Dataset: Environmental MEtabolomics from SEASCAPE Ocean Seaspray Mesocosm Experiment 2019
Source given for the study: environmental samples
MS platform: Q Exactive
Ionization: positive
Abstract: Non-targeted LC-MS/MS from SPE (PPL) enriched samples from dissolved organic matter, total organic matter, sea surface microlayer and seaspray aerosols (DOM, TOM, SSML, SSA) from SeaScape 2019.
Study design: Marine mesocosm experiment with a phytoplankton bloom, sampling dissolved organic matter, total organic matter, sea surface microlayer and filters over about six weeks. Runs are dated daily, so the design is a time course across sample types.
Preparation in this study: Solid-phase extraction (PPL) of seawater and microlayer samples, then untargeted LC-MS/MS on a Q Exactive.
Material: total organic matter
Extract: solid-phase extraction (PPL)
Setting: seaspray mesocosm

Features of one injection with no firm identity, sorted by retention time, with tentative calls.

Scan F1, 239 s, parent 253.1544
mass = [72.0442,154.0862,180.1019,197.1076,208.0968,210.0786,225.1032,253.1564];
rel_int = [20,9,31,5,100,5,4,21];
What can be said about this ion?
Likely formula C13H20N2O3 ([M+H]+, ion C13H21N2O3+). Confidence 0.75.
Peak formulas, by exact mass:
253.1564 = precursor
208.0968 = C11H14NO3+
180.1019 = C10H14NO2+
154.0862 = C8H12NO2+
72.0442 = C3H6NO+
Chance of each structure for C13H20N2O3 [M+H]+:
COc1ccc(OC(=O)N(C)C)c(CN(C)C)c1: 0.06
COc1ccc(CN(C)C)c(OC(=O)N(C)C)c1: 0.04
something else: 0.90

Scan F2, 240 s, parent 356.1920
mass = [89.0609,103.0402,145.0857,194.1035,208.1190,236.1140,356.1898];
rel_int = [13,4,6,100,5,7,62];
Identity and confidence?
Ion formula probably C14H30NO9+. This scan alone may not settle the call.

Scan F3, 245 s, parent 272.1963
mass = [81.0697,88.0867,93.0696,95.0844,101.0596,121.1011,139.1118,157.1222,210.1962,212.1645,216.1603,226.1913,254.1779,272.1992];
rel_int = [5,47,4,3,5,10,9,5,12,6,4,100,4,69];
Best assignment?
Losses from the precursor: CH2O2 to 226.1913. Tentative formulas, best first: C13H26N3O3+, score 0.87. The first would be C13H25N3O3 as [M+H]+. Under C13H26N3O3+: assigned ions: 226.1913 C12H24N3O+, 212.1645 C12H22NO2+, 210.1962 C12H24N3+, 157.1222 C9H17O2+, 139.1118 C9H15O+, 121.1011 C9H13+, 101.0596 C5H9O2+, 88.0867 C3H10N3+, 81.0697 C6H9+. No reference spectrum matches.
